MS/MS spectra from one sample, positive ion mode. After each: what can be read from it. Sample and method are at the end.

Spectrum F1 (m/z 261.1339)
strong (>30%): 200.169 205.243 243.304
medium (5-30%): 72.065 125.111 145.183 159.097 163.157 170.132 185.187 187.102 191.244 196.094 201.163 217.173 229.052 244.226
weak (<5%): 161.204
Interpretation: Neutral losses: H3PO4 to 163.157. By mass alone: 163.157 C6H19N4O+. No confident formula. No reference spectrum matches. It comes off at 2.5 min.

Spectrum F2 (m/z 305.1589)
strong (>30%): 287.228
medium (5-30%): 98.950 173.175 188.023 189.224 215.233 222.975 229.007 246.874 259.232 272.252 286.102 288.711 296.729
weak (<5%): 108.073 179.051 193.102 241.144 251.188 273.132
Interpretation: Best ion formula, uncertain: C12H26NaO7+. Another ion of the same compound would help confirm this. Much of the strong signal is not assigned to this ion. It comes off at 2.5 min.

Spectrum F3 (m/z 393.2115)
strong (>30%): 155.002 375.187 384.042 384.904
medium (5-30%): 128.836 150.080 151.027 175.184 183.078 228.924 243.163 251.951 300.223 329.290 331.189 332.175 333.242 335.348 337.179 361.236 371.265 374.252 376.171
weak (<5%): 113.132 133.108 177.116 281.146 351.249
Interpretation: Ion formula C16H34NaO9+; adduct and structure open. Another ion of the same compound would help confirm this. Much of the strong signal is not assigned to this ion. It comes off at 2.6 min.

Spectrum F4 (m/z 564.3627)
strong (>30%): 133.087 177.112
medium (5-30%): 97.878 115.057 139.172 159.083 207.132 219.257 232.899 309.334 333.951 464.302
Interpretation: [M+NH4]+ of C24H50O13, probably dodecaethylene glycol, OCCOCCOCCOCCOCCOCCOCCOCCOCCOCCOCCOCCO. Class: Organooxygen compounds. This scan alone may not settle the call. It comes off at 2.6 min.
Peak formulas, by exact mass: 133.087 C6H13O3+ (piece *CCOCCOCCO) | 177.112 C8H17O4+ (piece *CCOCCOCCOCCO)
Structure candidates for C24H50O13 [M+NH4]+, most likely first: dodecaethylene glycol, OCCOCCOCCOCCOCCOCCOCCOCCOCCOCCOCCOCCO, p=0.81 | something else, p=0.19

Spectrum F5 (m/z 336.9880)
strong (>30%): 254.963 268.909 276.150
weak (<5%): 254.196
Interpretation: Likely inorganic or metal-containing ion. It comes off at 2.7 min.

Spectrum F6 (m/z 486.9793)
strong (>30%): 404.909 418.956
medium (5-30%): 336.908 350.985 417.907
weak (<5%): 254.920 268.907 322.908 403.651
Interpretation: Likely inorganic or metal-containing ion. It comes off at 2.7 min.

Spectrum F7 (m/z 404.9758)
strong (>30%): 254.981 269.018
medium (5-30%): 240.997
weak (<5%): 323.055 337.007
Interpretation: Reads as salt cluster ion (C8H9O8F3Na5+). This scan alone may not settle the call. It comes off at 2.7 min.

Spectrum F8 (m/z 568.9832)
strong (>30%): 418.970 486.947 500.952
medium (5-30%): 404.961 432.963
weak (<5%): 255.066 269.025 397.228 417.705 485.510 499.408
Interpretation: Likely inorganic or metal-containing ion. It comes off at 2.7 min.

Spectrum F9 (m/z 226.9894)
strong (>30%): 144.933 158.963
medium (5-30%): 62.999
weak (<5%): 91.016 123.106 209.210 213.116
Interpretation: Likely inorganic or metal-containing ion. This scan alone may not settle the call. It comes off at 2.8 min.

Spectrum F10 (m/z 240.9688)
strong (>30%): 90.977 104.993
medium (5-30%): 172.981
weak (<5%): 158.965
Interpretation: Reads as salt cluster ion (C4H5O6Na4+). It comes off at 2.8 min.

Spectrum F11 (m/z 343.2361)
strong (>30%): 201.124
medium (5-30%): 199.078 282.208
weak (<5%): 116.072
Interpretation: Formula candidates: C16H31N4O4+ (score 0.49, explains 71%). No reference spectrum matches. It comes off at 2.9 min.

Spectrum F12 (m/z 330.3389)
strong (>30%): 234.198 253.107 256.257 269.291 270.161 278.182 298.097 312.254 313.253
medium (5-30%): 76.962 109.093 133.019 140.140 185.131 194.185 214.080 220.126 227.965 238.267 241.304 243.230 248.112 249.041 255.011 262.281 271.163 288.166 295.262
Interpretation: Best ion formula, uncertain: C20H44NO2+. This scan alone may not settle the call. Much of the strong signal is not assigned to this ion. It comes off at 3.0 min.

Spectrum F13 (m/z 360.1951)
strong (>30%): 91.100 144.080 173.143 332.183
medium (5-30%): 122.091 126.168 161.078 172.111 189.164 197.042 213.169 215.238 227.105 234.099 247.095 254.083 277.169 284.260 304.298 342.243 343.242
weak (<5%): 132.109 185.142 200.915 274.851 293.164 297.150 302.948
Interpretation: Ion formula C20H22N7+; adduct and structure open. This scan alone may not settle the call. Much of the strong signal is not assigned to this ion. It comes off at 3.0 min.

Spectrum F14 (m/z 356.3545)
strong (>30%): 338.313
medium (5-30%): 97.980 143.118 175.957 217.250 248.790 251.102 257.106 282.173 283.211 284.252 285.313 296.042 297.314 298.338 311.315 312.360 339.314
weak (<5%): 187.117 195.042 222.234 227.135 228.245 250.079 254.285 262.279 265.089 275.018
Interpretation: Best ion formula, uncertain: C22H46NO2+. Much of the strong signal is not assigned to this ion. It comes off at 3.1 min.

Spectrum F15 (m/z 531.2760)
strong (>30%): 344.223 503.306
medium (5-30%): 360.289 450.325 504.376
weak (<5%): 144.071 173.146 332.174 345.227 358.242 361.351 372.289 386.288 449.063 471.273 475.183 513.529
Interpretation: Ion formula C30H31N10+; adduct and structure open. This scan alone may not settle the call. Much of the strong signal is not assigned to this ion. It comes off at 3.3 min.

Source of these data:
Source: Homo sapiens
Instrument: LTQ Orbitrap Velos
Preparation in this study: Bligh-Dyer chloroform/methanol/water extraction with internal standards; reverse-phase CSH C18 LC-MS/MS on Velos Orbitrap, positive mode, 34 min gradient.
Run details: time: 48 h; material: cells; strain: HEK293T; treatment: viral protein NSP13 plasmid
Dataset: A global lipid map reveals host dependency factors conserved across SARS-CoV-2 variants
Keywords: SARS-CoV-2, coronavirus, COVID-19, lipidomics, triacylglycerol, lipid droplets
